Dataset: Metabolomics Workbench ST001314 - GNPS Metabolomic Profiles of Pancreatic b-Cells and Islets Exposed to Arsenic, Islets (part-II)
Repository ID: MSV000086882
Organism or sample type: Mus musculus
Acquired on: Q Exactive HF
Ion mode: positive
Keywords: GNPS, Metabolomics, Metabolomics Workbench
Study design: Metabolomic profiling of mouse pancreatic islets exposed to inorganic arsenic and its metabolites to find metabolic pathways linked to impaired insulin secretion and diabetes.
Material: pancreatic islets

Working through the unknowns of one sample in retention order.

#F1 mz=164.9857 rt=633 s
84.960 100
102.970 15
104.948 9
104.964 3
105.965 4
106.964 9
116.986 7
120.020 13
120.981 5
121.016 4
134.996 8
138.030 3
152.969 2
Likely inorganic or metal-containing ion. Confidence 0.80.

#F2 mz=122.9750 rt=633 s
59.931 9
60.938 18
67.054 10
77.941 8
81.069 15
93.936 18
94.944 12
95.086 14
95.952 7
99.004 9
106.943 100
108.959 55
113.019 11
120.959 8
Likely inorganic or metal-containing ion. Confidence 0.80.

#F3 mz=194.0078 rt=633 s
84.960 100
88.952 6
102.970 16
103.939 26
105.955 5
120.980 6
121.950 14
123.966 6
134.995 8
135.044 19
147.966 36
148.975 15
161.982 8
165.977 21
Likely inorganic or metal-containing ion. Confidence 0.80.

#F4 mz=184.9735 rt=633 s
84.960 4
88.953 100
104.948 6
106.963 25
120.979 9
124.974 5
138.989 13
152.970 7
Likely inorganic or metal-containing ion. Confidence 0.80.

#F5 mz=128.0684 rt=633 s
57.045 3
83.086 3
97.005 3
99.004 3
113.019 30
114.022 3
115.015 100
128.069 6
Ion formula C4H11NNaO2+; adduct and structure open. Another ion of the same compound would help confirm this. Much of the strong signal is not assigned to this ion.

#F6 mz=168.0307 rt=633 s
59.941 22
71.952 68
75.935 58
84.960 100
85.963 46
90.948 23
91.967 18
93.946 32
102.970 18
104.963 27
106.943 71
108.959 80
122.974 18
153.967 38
Likely inorganic or metal-containing ion. Confidence 0.80.

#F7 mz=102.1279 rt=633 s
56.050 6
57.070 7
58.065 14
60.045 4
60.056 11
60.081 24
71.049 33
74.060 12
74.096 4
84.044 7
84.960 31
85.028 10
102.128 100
Ion formula C6H16N+; adduct and structure open.

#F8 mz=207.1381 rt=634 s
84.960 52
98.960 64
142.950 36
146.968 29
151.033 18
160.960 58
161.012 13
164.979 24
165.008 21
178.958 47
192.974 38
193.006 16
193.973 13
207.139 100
Ion formula C13H19O2+; adduct and structure open. A better scan would help confirm this. Much of the strong signal is not assigned to this ion.

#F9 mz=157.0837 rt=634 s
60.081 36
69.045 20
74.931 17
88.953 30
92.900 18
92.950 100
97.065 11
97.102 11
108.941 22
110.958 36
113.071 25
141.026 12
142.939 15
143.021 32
Ion formula probably C6H14NaO3+. The call may need more than this one scan.

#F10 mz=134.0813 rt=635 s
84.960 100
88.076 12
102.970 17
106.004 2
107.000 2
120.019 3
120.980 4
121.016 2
Ion formula probably C5H12NO3+. Another ion of the same compound would help confirm this. Much of the strong signal is not assigned to this ion.

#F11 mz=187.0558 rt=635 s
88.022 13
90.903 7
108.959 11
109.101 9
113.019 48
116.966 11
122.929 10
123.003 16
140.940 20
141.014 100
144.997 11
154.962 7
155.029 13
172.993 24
Precursor loses CH4O to 155.029, C2H6O to 141.014.

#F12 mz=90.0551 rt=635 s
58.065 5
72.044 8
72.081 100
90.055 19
Ion formula C3H8NO2+; adduct and structure open. Much of the strong signal is not assigned to this ion.

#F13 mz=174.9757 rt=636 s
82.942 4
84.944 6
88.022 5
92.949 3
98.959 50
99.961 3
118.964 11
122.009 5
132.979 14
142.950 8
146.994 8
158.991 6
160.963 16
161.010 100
Likely inorganic or metal-containing ion. Confidence 0.80.

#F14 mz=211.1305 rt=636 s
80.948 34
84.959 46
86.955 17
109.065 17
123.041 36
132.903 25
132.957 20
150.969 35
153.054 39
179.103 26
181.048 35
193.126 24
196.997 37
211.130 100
Ion formula probably C10H20NaO3+. A better scan would help confirm this.

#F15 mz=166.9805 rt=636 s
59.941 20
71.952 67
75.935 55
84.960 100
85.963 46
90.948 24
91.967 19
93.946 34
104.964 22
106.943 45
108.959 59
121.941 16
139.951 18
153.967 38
Likely inorganic or metal-containing ion. Confidence 0.80.
